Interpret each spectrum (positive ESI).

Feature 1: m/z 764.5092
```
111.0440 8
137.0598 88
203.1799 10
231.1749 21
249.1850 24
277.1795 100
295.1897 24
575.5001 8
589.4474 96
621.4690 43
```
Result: Fragments with one fitting formula: 111.0440 C6H7O2+. Retention 5.7 min.

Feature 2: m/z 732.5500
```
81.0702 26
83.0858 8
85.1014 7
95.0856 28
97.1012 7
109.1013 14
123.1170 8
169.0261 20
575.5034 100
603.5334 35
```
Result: Fragments with one fitting formula: 123.1170 C9H15+, 109.1013 C8H13+, 97.1012 C7H13+, 95.0856 C7H11+, 85.1014 C6H13+, 83.0858 C6H11+, 81.0702 C6H9+. Retention 5.8 min.

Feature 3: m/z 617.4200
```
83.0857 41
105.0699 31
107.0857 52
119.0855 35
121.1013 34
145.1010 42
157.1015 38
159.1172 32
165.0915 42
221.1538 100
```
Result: Best ion formula, uncertain: C40H57O5+. Class: Prenol lipids. Estimated probability 0.88. Retention 5.6 min.
Peaks:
221.1538 C14H21O2+
165.0915 C10H13O2+
159.1172 C12H15+
157.1015 C12H13+
145.1010 C11H13+
121.1013 C9H13+
119.0855 C9H11+
107.0857 C8H11+
105.0699 C8H9+
83.0857 C6H11+

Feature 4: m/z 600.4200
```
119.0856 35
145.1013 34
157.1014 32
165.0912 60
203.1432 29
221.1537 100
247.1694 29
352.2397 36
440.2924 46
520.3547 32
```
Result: Fragments with one fitting formula: 157.1014 C12H13+, 145.1013 C11H13+, 119.0856 C9H11+. Retention 5.8 min.

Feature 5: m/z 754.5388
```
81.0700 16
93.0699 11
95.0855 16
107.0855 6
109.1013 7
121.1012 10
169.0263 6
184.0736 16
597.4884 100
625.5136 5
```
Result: Probably PA 39:5, C42H73O8P, as [M+NH4]+. Estimated probability 0.79. Retention 5.7 min.
Peaks:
184.0736 C5H15NO4P+
169.0263 C4H10O5P+
121.1012 C9H13+
109.1013 C8H13+
107.0855 C8H11+
95.0855 C7H11+
93.0699 C7H9+
81.0700 C6H9+

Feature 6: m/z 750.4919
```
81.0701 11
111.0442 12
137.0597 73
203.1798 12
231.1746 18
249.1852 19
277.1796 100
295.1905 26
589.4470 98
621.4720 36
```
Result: Fragments with one fitting formula: 111.0442 C6H7O2+, 81.0701 C6H9+. Tentative formulas, best first: C38H73NO11P+ 0.35. Retention 5.6 min.

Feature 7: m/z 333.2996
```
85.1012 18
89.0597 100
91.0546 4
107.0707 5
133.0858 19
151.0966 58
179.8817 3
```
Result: [M+H]+ of C19H40O4; a weak lead is 2-[2-(2-tridecoxyethoxy)ethoxy]ethanol, CCCCCCCCCCCCCOCCOCCOCCO or something close to it. Estimated probability 0.62. Retention 5.6 min.
Peaks:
151.0966 C6H15O4+
107.0707 C4H11O3+
91.0546 C7H7+
85.1012 C6H13+
Candidates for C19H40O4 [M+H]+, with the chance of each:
2-[2-(2-tridecoxyethoxy)ethoxy]ethanol, CCCCCCCCCCCCCOCCOCCOCCO: 0.62
2-[2-[2-(11-methyldodecoxy)ethoxy]ethoxy]ethanol, CC(C)CCCCCCCCCCOCCOCCOCCO: 0.04
other: 0.34

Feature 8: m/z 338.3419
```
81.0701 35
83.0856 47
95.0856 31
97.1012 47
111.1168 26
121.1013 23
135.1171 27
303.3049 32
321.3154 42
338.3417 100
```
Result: Likely formula C22H43NO ([M+H]+, ion C22H44NO+). Class: Fatty Acyls. Estimated probability 0.98. Retention 5.6 min.
Peaks:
338.3417 precursor
321.3154 C22H41O+ (NH3 lost)
303.3049 C22H39+ (H2O + NH3 lost)
135.1171 C10H15+
121.1013 C9H13+
111.1168 C8H15+
97.1012 C7H13+
95.0856 C7H11+
83.0856 C6H11+
81.0701 C6H9+

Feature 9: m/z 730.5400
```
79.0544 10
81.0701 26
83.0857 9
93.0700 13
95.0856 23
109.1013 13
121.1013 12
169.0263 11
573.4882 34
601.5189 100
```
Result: Best ion formula, uncertain: C40H77NO8P+. Estimated probability 0.55. Retention 5.6 min.
Peaks:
601.5189 C39H69O4+
573.4882 C37H65O4+
169.0263 C4H10O5P+
121.1013 C9H13+
109.1013 C8H13+
95.0856 C7H11+
93.0700 C7H9+
83.0857 C6H11+
81.0701 C6H9+
79.0544 C6H7+

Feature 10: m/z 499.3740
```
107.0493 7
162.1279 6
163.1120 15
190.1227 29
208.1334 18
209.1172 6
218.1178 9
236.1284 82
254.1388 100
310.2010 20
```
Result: Best ion formula, uncertain: C27H51N2O6+. Estimated probability 0.61. Retention 5.7 min.
Peaks:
310.2010 C17H28NO4+
254.1388 C13H20NO4+
236.1284 C13H18NO3+
218.1178 C13H16NO2+
209.1172 C12H17O3+
208.1334 C12H18NO2+
190.1227 C12H16NO+
163.1120 C11H15O+
162.1279 C11H16N+
107.0493 C7H7O+

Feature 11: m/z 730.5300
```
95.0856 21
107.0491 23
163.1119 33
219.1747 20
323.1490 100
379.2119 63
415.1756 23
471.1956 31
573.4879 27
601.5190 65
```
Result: Best ion formula, uncertain: C40H75NO8P+. What was isolated is the M+2 isotope of that ion. Estimated probability 0.50. Retention 5.7 min.

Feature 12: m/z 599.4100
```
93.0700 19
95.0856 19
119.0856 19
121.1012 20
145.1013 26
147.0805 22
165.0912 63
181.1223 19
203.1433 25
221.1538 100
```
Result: Best ion formula, uncertain: C40H55O4+. Estimated probability 0.81. Retention 5.6 min.
Peaks:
221.1538 C14H21O2+
203.1433 C14H19O+
181.1223 C11H17O2+
165.0912 C10H13O2+
147.0805 C10H11O+
145.1013 C11H13+
121.1012 C9H13+
119.0856 C9H11+
95.0856 C7H11+
93.0700 C7H9+

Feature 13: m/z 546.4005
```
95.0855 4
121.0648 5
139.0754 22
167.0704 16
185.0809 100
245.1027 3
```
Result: Tentative formulas, best first: C29H56NO8+ 0.85. If C29H56NO8+: fragment formulas: 185.0809 C9H13O4+, 167.0704 C9H11O3+, 139.0754 C8H11O2+, 121.0648 C8H9O+, 95.0855 C7H11+. Retention 5.8 min.

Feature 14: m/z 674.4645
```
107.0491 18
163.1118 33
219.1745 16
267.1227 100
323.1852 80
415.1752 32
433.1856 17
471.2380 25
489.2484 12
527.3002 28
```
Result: [M+NH4]+ of C39H60O8, probably CC(C)(C)c1cc(CCC(=O)OCC(CO)(CO)COC(=O)CCc2cc(C(C)(C)C)c(O)c(C(C)(C)C)c2)cc(C(C)(C)C)c1O. Estimated probability 0.77. Retention 5.6 min.
Peaks:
489.2484 C27H37O8+
433.1856 C23H29O8+
323.1852 C18H27O5+
267.1227 C14H19O5+
219.1745 C15H23O+ (piece *Cc1cc(C(C)(C)C)c(O)c(C(C)(C)C)c1)
163.1118 C11H15O+
107.0491 C7H7O+ hydroxybenzyl
Candidates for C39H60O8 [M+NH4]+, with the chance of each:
CC(C)(C)c1cc(CCC(=O)OCC(CO)(CO)COC(=O)CCc2cc(C(C)(C)C)c(O)c(C(C)(C)C)c2)cc(C(C)(C)C)c1O: 0.77
other: 0.23

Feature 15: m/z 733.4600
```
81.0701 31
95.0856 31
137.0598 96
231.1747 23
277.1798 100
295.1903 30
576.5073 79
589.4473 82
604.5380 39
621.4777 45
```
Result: Fragments with one fitting formula: 95.0856 C7H11+, 81.0701 C6H9+. Retention 5.6 min.

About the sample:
Species: Cucumis melo
Mass spectrometer: q-exactive
Time: 45 days plant
Treatment: seed bacterization with Bacillus subtilis 3610
Material: stem
Dataset: Bacterized plants 2 - control and 3610
